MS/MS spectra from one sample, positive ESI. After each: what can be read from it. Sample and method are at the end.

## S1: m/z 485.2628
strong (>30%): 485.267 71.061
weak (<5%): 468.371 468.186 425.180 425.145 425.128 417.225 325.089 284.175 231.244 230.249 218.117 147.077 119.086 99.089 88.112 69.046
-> Fragments with one fitting formula: 119.086 C9H11+, 88.112 C5H14N+. Formula: undetermined. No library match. RT = 47 s

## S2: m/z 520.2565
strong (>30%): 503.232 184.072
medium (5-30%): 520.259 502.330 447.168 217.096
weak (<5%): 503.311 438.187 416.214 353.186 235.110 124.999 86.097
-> Tentative formulas, best first: C31H35N3NaO3+ (82% of fragment height); C27H39ClN3O5+ (79% of fragment height). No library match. RT = 65 s

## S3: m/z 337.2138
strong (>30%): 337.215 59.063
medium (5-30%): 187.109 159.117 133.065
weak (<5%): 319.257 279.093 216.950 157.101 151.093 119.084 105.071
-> Ion formula probably C18H34KO3+. This ion alone may not settle the call. RT = 68 s

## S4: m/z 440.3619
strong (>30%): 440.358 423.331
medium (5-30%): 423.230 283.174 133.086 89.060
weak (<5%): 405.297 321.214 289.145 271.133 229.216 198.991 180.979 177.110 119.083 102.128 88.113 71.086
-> [M+NH4]+ of C22H46O7; a weak lead is CCCCCCCCCCOCCOCCOCCOCCOCCOCCO or something close to it. Class: Organooxygen compounds. (p = 0.52). RT = 68 s.
Structure candidates for C22H46O7 [M+NH4]+, most likely first: CCCCCCCCCCOCCOCCOCCOCCOCCOCCO, p=0.52; CCCCCC(CCC)COCCOCCOCCOCCOCCOCCO, p=0.04; CCCCCCCC(C)COCCOCCOCCOCCOCCOCCO, p=0.04; CC(C)CCCCCCCOCCOCCOCCOCCOCCOCCO, p=0.03; something else, p=0.37
Annotated peaks: 440.358 C22H50NO7+ precursor; 423.331 C22H47O7+ (loss of NH3); 283.174 C12H27O7+; 229.216 C14H29O2+; 133.086 C6H13O3+; 89.060 C4H9O2+

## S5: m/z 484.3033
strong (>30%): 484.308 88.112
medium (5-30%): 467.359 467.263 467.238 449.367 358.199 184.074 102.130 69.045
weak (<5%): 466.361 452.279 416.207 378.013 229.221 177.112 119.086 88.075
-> Fragments with one fitting formula: 119.086 C9H11+, 88.112 C5H14N+, 88.075 C4H10NO+, 69.045 C3H5N2+. Formula: undetermined. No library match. RT = 74 s

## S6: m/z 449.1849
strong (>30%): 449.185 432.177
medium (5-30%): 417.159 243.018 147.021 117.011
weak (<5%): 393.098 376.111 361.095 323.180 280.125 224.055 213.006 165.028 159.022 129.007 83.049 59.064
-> Precursor loses CH4O to 417.159. Fragments with one fitting formula: 83.049 C5H7O+. Formula: undetermined. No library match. RT = 80 s

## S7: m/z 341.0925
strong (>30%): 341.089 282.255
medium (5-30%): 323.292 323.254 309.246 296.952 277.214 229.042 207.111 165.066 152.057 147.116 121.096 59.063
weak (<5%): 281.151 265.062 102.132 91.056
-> Formula: undetermined. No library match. RT = 81 s

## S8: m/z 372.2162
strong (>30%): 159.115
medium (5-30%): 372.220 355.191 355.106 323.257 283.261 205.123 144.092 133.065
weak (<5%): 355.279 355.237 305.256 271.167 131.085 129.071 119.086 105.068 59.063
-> Ion formula probably C22H30NO4+. A better scan would help confirm this. RT = 89 s

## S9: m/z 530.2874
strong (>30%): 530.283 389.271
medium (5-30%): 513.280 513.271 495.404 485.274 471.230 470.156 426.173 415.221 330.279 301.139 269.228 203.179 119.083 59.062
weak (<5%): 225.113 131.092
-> Ion formula probably C26H45NO8P+. RT = 91 s

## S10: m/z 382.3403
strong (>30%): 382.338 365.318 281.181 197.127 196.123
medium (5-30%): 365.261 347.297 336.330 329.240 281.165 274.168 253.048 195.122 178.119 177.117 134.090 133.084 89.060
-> Fragments with one fitting formula: 89.060 C4H9O2+. Formula: undetermined. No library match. RT = 108 s

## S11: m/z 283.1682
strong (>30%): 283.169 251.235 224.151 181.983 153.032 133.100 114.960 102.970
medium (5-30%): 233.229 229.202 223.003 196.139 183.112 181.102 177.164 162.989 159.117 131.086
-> Fragments with one fitting formula: 159.117 C12H15+, 133.100 C10H13+. Formula: undetermined. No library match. RT = 119 s

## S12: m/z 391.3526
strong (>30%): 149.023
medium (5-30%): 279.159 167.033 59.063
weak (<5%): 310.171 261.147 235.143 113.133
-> Composition C21H47N2O4+; not identified further. This ion alone may not settle the call. RT = 137 s

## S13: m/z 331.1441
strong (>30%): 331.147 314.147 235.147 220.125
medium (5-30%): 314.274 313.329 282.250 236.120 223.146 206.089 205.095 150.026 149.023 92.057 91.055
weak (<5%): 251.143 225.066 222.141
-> Fragments with one fitting formula: 91.055 C7H7+. Possible markers: 91.055 (benzyl or tropylium). Formula: undetermined. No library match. RT = 142 s

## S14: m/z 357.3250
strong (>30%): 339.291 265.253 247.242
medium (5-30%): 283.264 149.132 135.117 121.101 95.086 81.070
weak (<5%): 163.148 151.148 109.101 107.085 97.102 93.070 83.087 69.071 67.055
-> Fragments with one fitting formula: 149.132 C11H17+, 135.117 C10H15+, 121.101 C9H13+, 95.086 C7H11+, 81.070 C6H9+. Formula: undetermined. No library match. RT = 166 s

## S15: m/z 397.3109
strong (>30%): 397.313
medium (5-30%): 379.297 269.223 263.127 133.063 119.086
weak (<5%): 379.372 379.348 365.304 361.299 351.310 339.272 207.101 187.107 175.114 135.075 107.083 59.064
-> Fragments with one fitting formula: 119.086 C9H11+. Formula: undetermined. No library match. RT = 173 s

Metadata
Run type: pooled QC
Method: QTOF positive mode
Dataset: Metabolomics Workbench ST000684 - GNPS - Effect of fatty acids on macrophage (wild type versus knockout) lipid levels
